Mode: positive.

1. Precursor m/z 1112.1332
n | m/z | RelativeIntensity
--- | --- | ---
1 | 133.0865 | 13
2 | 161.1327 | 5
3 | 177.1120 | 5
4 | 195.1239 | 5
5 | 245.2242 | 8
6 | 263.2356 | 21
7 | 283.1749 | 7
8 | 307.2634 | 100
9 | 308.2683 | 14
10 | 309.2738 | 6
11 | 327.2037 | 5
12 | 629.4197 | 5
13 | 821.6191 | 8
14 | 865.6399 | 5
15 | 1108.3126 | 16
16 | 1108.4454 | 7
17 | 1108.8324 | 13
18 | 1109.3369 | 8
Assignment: By mass alone: 161.1327 C12H17+. Elutes at 12.0 min.

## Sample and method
Instrument: maXis
Run type: blank
Method: no injection blank
Study: GFOP - Food - Plate15 grain
MassIVE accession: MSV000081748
